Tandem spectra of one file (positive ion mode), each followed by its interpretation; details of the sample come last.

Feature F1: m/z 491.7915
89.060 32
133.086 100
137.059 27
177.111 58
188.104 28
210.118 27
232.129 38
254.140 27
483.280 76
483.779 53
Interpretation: Low-mass fragments fit 133.086 C6H13O3+, 89.060 C4H9O2+. Often a marker: 133.086 (polyethylene glycol unit), 89.060 (polyethylene glycol unit); isomers are possible. No formula scored well. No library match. It comes off at 196 s.

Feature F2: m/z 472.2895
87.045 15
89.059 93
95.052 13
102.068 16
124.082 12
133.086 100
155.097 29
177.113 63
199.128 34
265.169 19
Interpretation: Ion formula probably C24H42NO8+. This scan alone may not settle the call. Confidence 0.78. It comes off at 197 s.
Assigned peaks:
  89.059: C4H9O2+
  133.086: C6H13O3+

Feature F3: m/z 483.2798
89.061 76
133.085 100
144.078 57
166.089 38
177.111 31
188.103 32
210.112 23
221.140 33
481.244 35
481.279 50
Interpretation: Ion formula probably C22H43O11+. Another ion of the same compound would help confirm this. It comes off at 197 s.

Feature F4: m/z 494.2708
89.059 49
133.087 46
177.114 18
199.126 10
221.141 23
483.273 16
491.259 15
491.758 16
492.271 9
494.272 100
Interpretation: Ion formula probably C24H41NNaO8+. Another ion of the same compound would help confirm this. Confidence 0.67. It comes off at 197 s.
Assigned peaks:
  89.059: C4H9O2+
  133.087: C6H13O3+
  221.141: C13H19NO2+•
  494.272: C24H41NNaO8+ precursor

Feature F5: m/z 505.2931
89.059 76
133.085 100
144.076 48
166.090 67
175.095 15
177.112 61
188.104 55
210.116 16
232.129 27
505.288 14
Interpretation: Low-mass fragments fit 144.076 C5H10N3O2+, 89.059 C4H9O2+. Often a marker: 89.059 (polyethylene glycol unit); isomers are possible. No formula scored well. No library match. It comes off at 198 s.

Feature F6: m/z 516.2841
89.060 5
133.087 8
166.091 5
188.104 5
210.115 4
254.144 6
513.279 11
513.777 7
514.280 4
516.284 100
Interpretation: Ion formula probably C22H46NO10S+. This scan alone may not settle the call. It comes off at 198 s.

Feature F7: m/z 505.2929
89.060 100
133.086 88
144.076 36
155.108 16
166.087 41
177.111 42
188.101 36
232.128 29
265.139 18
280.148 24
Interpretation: Low-mass fragments fit 166.087 C9H12NO2+, 144.076 C5H10N3O2+, 133.086 C6H13O3+, 89.060 C4H9O2+. Often a marker: 133.086 (polyethylene glycol unit), 89.060 (polyethylene glycol unit); isomers are possible. No formula scored well. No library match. It comes off at 199 s.

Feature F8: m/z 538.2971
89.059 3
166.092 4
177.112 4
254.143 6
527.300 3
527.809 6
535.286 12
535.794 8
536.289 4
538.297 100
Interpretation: Ion formula probably C26H45NNaO9+. Another ion of the same compound would help confirm this. It comes off at 200 s.

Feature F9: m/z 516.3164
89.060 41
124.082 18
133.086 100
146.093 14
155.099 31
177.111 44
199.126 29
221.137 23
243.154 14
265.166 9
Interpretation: Ion formula probably C26H46NO9+. This scan alone may not settle the call. Confidence 0.78. It comes off at 201 s.
Assigned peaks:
  89.060: C4H9O2+
  133.086: C6H13O3+
  221.137: C10H21O5+

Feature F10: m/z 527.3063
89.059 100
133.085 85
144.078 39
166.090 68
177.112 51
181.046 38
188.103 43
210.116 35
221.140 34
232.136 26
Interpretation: Ion formula probably C24H47O12+. This scan alone may not settle the call. It comes off at 201 s.

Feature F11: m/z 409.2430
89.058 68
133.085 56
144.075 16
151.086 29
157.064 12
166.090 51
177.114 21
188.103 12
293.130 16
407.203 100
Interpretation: Ion formula probably C19H37O9+. This scan alone may not settle the call. Some main peaks are unassigned, so the spectrum may be mixed. It comes off at 201 s.

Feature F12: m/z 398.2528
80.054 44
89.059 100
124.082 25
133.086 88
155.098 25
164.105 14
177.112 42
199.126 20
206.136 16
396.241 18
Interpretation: Ion formula probably C21H36NO6+. It comes off at 201 s.

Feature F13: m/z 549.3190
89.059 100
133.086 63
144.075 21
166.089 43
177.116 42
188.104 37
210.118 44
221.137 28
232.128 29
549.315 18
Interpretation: Low-mass fragments fit 133.086 C6H13O3+, 89.059 C4H9O2+. Often a marker: 133.086 (polyethylene glycol unit), 89.059 (polyethylene glycol unit); isomers are possible. No formula scored well. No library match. It comes off at 202 s.

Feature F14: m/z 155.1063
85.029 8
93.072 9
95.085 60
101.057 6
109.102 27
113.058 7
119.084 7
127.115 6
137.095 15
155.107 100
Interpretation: Ion C9H15O2+, likely [M+H]+ of C9H14O2; structure open. Likely class: Lactones. This scan alone may not settle the call. Confidence 0.89. It comes off at 203 s.
Assigned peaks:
  85.029: C4H5O2+ loss of C5H10
  95.085: C7H11+ loss of C2H4O2
  109.102: C8H13+ loss of CH2O2
  155.107: C9H15O2+ precursor
Possible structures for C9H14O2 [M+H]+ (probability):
  0.30 Octahydrocoumarin, trans-(-)-, O=C1CCC2CCCCC2O1
  0.16 5-pent-1-enyloxolan-2-one, CCCC=CC1CCC(=O)O1
  0.04 5-(3-methylbut-1-enyl)oxolan-2-one, CC(C)C=CC1CCC(=O)O1
  0.03 5-(2,2-dimethylcyclopropyl)oxolan-2-one, CC1(C)CC1C1CCC(=O)O1
  0.47 none of these

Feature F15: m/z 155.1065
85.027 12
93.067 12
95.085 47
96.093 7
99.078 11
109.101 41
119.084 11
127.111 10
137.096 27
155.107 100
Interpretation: Ion C9H15O2+, likely [M+H]+ of C9H14O2; structure open. This scan alone may not settle the call. Confidence 0.93. It comes off at 204 s.
Assigned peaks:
  95.085: C7H11+ loss of C2H4O2
  109.101: C8H13+ loss of CH2O2
  119.084: C9H11+ loss of 2 H2O
  127.111: C8H15O+ loss of CO
  137.096: C9H13O+ loss of H2O
  155.107: C9H15O2+ precursor

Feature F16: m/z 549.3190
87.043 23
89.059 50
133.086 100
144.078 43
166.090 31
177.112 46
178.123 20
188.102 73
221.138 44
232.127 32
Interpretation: Low-mass fragments fit 133.086 C6H13O3+, 89.059 C4H9O2+. Often a marker: 133.086 (polyethylene glycol unit), 89.059 (polyethylene glycol unit); isomers are possible. No formula scored well. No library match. It comes off at 204 s.

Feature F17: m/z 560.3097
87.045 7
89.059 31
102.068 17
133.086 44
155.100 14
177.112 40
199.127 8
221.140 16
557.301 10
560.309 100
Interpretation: Low-mass fragments fit 133.086 C6H13O3+, 89.059 C4H9O2+. Often a marker: 133.086 (polyethylene glycol unit), 89.059 (polyethylene glycol unit); isomers are possible. No formula scored well. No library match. It comes off at 204 s.

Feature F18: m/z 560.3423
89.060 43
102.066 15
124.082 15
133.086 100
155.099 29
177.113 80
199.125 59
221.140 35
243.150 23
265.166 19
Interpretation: Ion formula probably C28H50NO10+. This scan alone may not settle the call. It comes off at 205 s.

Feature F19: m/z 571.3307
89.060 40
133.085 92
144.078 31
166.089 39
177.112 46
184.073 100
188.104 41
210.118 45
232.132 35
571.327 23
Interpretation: Low-mass fragments fit 133.085 C6H13O3+, 89.060 C4H9O2+. Often a marker: 133.085 (polyethylene glycol unit), 89.060 (polyethylene glycol unit); isomers are possible. No formula scored well. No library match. It comes off at 206 s.

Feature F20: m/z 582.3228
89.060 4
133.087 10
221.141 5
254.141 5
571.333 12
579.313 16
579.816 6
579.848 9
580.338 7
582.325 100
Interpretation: Ion formula probably C28H49NNaO10+. Another ion of the same compound would help confirm this. It comes off at 206 s.

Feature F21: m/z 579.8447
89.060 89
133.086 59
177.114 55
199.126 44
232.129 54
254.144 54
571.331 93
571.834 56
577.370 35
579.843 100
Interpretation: Low-mass fragments fit 133.086 C6H13O3+, 89.060 C4H9O2+. Often a marker: 133.086 (polyethylene glycol unit), 89.060 (polyethylene glycol unit); isomers are possible. No formula scored well. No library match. It comes off at 206 s.

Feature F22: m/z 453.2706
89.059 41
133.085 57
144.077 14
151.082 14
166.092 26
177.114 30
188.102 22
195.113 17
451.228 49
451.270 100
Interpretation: Ion formula probably C21H41O10+. This scan alone may not settle the call. It comes off at 206 s.

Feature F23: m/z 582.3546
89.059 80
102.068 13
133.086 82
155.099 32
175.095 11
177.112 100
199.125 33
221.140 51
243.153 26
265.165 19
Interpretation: Low-mass fragments fit 133.086 C6H13O3+, 89.059 C4H9O2+. Often a marker: 133.086 (polyethylene glycol unit), 89.059 (polyethylene glycol unit); isomers are possible. No formula scored well. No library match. It comes off at 207 s.

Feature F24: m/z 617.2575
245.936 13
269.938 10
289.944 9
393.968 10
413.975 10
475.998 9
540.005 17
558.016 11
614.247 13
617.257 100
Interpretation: Ion formula probably C30H42NaO12+. This scan alone may not settle the call. It comes off at 208 s.

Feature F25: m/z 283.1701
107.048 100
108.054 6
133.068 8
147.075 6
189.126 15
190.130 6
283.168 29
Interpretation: Ion formula probably C19H23O2+. This scan alone may not settle the call. Confidence 0.89. It comes off at 208 s.
Assigned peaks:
  107.048: C7H7O+
  189.126: C13H17O+ loss of C6H6O
  283.168: C19H23O2+ precursor
Possible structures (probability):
  0.04 4-[1-(4-hydroxyphenyl)-3-methylcyclohexyl]phenol, CC1CCCC(c2ccc(O)cc2)(c2ccc(O)cc2)C1 as [M+H]+
  0.03 Centrolobol, Oc1ccc(CCCCC(O)CCc2ccc(O)cc2)cc1 as [M+H-H2O]+
  0.03 4-[1-(4-hydroxyphenyl)-4-methylcyclohexyl]phenol, CC1CCC(c2ccc(O)cc2)(c2ccc(O)cc2)CC1 as [M+H]+
  0.90 none of these

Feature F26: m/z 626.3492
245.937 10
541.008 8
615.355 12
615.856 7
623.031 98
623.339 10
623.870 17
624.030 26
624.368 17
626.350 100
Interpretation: Ion formula probably C30H53NNaO11+. Another ion of the same compound would help confirm this. Some main peaks are unassigned, so the spectrum may be mixed. It comes off at 209 s.

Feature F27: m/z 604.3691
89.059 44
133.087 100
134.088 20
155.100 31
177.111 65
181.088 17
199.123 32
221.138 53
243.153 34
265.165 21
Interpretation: Composition C30H54NO11+; not identified further. This scan alone may not settle the call. It comes off at 210 s.

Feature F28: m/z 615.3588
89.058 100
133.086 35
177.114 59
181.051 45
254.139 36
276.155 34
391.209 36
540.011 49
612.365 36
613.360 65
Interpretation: Low-mass fragments fit 133.086 C6H13O3+. Often a marker: 133.086 (polyethylene glycol unit); isomers are possible. No formula scored well. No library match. It comes off at 210 s.

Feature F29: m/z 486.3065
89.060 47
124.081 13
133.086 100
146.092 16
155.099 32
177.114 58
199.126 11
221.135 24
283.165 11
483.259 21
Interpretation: Ion formula probably C25H44NO8+. This scan alone may not settle the call. Confidence 0.88. It comes off at 211 s.
Assigned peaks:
  89.060: C4H9O2+
  133.086: C6H13O3+
Possible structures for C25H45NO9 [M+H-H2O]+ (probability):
  0.20 Pederin, C=C1CC(OC)(C(O)C(=O)NC(OC)C2CC(O)C(C)(C)C(CC(COC)OC)O2)OC(C)C1C
  0.80 none of these

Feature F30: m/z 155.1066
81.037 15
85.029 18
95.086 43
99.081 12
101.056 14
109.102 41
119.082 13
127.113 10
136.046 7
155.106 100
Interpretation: Ion formula probably C9H15O2+. This scan alone may not settle the call. It comes off at 212 s.

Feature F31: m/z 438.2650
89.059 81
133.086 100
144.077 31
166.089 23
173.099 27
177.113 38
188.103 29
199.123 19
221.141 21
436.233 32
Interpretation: Low-mass fragments fit 133.086 C6H13O3+, 89.059 C4H9O2+. Often a marker: 133.086 (polyethylene glycol unit), 89.059 (polyethylene glycol unit); isomers are possible. No formula scored well. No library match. It comes off at 213 s.

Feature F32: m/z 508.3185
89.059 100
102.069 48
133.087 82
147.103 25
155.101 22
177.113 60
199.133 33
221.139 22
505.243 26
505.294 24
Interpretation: No formula scored well. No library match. It comes off at 213 s.

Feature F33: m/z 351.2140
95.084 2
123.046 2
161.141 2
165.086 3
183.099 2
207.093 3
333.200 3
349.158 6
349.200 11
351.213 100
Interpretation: Ion formula probably C18H32NaO5+. This scan alone may not settle the call. It comes off at 213 s.

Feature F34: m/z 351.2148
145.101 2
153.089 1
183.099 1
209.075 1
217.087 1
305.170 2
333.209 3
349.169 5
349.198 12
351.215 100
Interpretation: Ion formula probably C18H32NaO5+. This scan alone may not settle the call. It comes off at 214 s.
